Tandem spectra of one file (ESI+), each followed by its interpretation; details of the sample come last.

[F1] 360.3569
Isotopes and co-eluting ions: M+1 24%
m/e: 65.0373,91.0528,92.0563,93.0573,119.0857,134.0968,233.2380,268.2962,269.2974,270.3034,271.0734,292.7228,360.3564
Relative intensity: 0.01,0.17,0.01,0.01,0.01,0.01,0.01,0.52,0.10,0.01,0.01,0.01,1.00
label: -,C7H7+,-,-,-,-,-,C18H38N+,-,-,-,-,-
Identity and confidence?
[M]+ of C25H46N; probably Cetalkonium, CCCCCCCCCCCCCCCC[N+](C)(C)Cc1ccccc1 or a near isomer. Confidence 0.80. Retention 1191 s. CE 15.
Chance of each structure for C25H46N [M]+: Cetalkonium, CCCCCCCCCCCCCCCC[N+](C)(C)Cc1ccccc1: 80%; other: 20%

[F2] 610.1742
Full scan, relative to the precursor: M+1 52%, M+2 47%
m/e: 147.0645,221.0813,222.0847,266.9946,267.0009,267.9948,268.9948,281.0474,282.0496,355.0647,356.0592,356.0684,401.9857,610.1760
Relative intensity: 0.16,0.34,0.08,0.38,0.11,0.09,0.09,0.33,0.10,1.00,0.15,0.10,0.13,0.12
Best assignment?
Reads as siloxane background ion. Confidence 0.95. Retention 1191 s. CE 15.

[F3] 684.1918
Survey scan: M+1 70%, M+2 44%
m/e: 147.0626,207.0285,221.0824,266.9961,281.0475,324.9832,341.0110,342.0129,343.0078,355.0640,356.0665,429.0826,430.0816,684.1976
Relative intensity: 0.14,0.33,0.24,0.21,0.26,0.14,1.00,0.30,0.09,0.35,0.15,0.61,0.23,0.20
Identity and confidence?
Reads as siloxane background ion. A better scan would help confirm this. Confidence 0.90. Retention 1192 s. CE 15.

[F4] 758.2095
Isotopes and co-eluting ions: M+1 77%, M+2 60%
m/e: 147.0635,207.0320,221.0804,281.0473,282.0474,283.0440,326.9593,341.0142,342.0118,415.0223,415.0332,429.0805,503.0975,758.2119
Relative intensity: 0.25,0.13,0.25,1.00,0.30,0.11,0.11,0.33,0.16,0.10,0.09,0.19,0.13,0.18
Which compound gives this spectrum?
Reads as siloxane background ion. Confidence 0.95. Retention 1192 s. CE 15.

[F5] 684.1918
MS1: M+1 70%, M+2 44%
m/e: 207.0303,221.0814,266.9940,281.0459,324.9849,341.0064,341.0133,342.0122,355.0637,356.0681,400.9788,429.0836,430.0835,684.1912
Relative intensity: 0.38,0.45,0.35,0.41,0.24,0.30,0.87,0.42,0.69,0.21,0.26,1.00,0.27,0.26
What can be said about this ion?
Reads as siloxane background ion. A better scan would help confirm this. Confidence 0.89. Retention 1193 s. CE 15.

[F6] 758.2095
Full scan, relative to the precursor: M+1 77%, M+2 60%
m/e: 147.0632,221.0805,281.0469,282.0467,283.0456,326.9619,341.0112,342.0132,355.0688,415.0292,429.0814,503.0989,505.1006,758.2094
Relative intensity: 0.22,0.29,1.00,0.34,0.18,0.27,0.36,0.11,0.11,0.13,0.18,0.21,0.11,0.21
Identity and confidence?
Reads as siloxane background ion. Confidence 0.95. Retention 1193 s. CE 15.

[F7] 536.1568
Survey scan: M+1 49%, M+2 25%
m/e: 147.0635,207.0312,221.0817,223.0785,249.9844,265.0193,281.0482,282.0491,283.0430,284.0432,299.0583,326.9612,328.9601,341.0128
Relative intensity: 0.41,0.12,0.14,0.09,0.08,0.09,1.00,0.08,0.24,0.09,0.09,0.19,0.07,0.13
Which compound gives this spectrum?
Reads as siloxane background ion. A better scan would help confirm this. Confidence 0.93. Retention 1194 s. CE 15.

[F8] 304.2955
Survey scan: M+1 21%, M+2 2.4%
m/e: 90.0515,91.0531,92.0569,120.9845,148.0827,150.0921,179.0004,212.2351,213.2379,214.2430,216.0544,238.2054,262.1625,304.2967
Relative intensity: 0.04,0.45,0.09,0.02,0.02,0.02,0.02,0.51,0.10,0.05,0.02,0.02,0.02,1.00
label: -,C7H7+,-,-,-,-,-,C14H30N+,-,-,-,-,-,C21H38N+ precursor
What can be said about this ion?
[M]+ of C21H38N; probably Benzododecinium, CCCCCCCCCCCC[N+](C)(C)Cc1ccccc1 or a near isomer. A better scan would help confirm this. Confidence 0.87. Retention 1196 s. CE 15.
Chance of each structure for C21H38N [M]+: Benzododecinium, CCCCCCCCCCCC[N+](C)(C)Cc1ccccc1: 87%; other: 13%

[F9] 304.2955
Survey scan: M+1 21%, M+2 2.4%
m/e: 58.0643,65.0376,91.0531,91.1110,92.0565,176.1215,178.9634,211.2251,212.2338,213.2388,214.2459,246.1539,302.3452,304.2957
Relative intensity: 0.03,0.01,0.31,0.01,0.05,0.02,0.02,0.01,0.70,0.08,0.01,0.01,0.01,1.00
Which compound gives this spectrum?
Ion formula C21H38N+; adduct and structure open. A better scan would help confirm this. Retention 1197 s. CE 15.

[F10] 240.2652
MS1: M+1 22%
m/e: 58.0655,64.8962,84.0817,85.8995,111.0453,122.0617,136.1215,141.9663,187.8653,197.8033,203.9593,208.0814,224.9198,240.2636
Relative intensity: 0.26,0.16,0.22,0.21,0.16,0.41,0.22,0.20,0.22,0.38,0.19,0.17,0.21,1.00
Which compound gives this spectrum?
Ion formula C16H34N+; adduct and structure open. May be an in-source fragment. Some main peaks are unassigned, so the spectrum may be mixed. Retention 1198 s. CE 15.

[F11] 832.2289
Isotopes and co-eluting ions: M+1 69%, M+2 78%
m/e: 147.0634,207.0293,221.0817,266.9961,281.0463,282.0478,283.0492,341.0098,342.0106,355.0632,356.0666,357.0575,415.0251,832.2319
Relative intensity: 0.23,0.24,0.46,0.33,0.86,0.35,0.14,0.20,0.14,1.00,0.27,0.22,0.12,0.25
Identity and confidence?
Reads as siloxane background ion. A better scan would help confirm this. Confidence 0.93. Retention 1198 s. CE 15.

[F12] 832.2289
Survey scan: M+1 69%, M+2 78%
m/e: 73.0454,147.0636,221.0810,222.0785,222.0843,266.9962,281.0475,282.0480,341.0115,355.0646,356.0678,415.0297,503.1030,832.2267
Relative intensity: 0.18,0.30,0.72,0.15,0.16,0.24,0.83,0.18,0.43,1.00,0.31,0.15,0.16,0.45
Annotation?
Reads as siloxane background ion. Confidence 0.95. Retention 1198 s. CE 15.

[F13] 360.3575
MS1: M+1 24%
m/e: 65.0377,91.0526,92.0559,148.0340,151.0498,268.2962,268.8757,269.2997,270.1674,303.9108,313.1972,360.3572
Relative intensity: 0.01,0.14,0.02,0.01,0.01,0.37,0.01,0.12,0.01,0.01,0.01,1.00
label: -,C7H7+,-,-,-,C18H38N+,-,-,-,-,-,C25H46N+ precursor
Which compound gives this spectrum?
[M]+ of C25H46N; probably Cetalkonium, CCCCCCCCCCCCCCCC[N+](C)(C)Cc1ccccc1 or a near isomer. Confidence 0.80. Retention 1200 s. CE 15.
Chance of each structure for C25H46N [M]+: Cetalkonium, CCCCCCCCCCCCCCCC[N+](C)(C)Cc1ccccc1: 80%; other: 20%

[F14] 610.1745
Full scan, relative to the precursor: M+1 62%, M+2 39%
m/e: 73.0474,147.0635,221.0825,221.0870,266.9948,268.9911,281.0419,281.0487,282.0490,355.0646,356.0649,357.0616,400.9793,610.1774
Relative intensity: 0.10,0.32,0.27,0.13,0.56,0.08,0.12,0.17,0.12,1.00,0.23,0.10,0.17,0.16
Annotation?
Reads as siloxane background ion. Confidence 0.95. Retention 1200 s. CE 15.

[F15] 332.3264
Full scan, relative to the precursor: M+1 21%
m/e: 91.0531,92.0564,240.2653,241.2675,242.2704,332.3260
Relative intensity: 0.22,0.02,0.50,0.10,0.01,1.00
label: C7H7+,-,C16H34N+,-,-,C23H42N+ precursor
Best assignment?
[M]+ of C23H42N; probably Benzyl-dimethyl-tetradecylammonium, CCCCCCCCCCCCCC[N+](C)(C)Cc1ccccc1 or a near isomer. A better scan would help confirm this. Confidence 0.88. Retention 1201 s. CE 15.
Chance of each structure for C23H42N [M]+: Benzyl-dimethyl-tetradecylammonium, CCCCCCCCCCCCCC[N+](C)(C)Cc1ccccc1: 88%; other: 12%

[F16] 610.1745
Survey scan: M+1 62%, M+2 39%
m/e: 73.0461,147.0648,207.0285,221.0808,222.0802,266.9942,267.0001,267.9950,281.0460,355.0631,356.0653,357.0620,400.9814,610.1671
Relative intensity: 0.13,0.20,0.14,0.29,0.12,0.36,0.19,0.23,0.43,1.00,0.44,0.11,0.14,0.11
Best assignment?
Reads as siloxane background ion. Confidence 0.95. Retention 1201 s. CE 15.

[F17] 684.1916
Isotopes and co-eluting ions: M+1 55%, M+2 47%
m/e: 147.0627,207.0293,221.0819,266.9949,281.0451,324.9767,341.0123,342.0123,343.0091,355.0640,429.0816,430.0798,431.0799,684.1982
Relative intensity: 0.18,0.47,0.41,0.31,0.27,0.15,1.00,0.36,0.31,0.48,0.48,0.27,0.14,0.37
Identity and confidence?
Reads as siloxane background ion. A better scan would help confirm this. Confidence 0.88. Retention 1203 s. CE 15.

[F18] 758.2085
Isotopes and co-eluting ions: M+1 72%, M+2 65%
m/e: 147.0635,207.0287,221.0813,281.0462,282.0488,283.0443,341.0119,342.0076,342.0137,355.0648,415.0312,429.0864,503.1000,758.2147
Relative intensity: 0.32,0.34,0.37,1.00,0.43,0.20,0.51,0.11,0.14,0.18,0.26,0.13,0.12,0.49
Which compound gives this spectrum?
Tentative formulas, best first: C32H40NO20+ (score 0.20, explains 96%); C39H36NO15+ (score 0.14, explains 96%). Retention 1204 s. CE 15.

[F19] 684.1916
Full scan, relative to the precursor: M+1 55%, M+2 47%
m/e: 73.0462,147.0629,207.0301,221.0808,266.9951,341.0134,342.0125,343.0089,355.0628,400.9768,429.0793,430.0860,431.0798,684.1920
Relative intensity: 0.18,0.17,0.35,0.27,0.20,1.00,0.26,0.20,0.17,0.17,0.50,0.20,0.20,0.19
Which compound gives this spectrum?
Reads as siloxane background ion. A better scan would help confirm this. Confidence 0.89. Retention 1204 s. CE 15.

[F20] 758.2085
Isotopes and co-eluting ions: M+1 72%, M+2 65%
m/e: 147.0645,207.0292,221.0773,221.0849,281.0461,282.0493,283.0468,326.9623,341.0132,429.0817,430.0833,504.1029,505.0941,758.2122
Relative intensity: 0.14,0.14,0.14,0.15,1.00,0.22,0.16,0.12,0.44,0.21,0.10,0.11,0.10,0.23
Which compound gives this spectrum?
Tentative formulas, best first: C32H40NO20+ (score 0.25, explains 100%); C39H36NO15+ (score 0.11, explains 100%). Retention 1204 s. CE 15.

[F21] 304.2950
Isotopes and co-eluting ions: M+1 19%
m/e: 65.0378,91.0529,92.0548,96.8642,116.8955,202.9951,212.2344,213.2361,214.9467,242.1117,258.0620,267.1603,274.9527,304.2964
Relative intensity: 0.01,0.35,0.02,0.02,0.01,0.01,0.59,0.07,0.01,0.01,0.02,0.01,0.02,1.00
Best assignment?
Tentative formulas, best first: C16H38N3O2+ (score 0.21, explains 48%). Retention 1207 s. CE 15.

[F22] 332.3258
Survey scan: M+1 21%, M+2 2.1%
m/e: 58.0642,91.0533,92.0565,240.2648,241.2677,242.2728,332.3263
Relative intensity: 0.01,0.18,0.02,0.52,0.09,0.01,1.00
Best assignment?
Tentative formulas, best first: C18H42N3O2+ (score 0.10, explains 82%). Retention 1210 s. CE 15.

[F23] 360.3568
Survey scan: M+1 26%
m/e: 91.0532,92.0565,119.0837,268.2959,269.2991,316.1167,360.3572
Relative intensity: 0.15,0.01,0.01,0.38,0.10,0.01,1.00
label: C7H7+,-,-,C18H38N+,-,-,C25H46N+ precursor
Annotation?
[M]+ of C25H46N; probably Cetalkonium, CCCCCCCCCCCCCCCC[N+](C)(C)Cc1ccccc1 or a near isomer. Likely class: Benzene and substituted derivatives. Confidence 0.80. Retention 1210 s. CE 15.
Chance of each structure for C25H46N [M]+: Cetalkonium, CCCCCCCCCCCCCCCC[N+](C)(C)Cc1ccccc1: 80%; other: 20%

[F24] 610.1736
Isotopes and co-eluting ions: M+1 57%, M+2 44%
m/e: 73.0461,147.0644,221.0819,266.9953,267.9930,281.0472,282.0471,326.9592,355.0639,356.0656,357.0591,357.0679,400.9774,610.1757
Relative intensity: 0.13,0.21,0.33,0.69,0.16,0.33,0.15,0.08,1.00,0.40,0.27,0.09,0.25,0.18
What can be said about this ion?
Reads as siloxane background ion. Confidence 0.95. Retention 1211 s. CE 15.

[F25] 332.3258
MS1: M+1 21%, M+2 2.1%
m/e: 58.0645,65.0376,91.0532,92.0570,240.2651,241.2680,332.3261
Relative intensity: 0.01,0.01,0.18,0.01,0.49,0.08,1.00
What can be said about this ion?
Tentative formulas, best first: C18H42N3O2+ (score 0.11, explains 83%). Retention 1211 s. CE 15.

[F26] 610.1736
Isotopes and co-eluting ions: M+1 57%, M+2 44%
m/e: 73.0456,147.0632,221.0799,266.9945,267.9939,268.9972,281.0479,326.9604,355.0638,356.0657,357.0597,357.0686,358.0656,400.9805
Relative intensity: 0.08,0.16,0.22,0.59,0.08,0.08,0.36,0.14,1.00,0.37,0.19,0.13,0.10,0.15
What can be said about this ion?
Reads as siloxane background ion. Confidence 0.95. Retention 1211 s. CE 15.

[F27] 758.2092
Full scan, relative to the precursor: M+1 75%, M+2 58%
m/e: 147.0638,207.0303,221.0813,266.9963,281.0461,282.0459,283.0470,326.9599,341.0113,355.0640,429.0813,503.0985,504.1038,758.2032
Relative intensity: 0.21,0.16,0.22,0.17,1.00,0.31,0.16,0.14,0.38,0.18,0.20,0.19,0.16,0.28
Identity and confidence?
Reads as siloxane background ion. Confidence 0.95. Retention 1214 s. CE 15.

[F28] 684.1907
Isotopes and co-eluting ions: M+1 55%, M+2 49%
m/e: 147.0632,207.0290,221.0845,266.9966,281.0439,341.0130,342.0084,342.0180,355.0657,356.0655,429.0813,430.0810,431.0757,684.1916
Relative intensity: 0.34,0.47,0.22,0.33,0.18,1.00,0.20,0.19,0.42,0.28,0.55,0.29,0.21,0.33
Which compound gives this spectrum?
Tentative formulas, best first: C33H34NO15+ (score 0.18, explains 96%). Retention 1214 s. CE 15.

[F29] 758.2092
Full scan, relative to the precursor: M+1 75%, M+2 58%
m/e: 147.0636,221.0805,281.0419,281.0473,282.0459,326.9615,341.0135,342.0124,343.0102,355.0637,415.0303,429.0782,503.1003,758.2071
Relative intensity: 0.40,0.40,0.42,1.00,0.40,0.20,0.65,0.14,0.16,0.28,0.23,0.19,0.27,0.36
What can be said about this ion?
Reads as siloxane background ion. A better scan would help confirm this. Confidence 0.93. Retention 1216 s. CE 15.

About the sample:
Acquired on: Waters SYNAPT G2-S
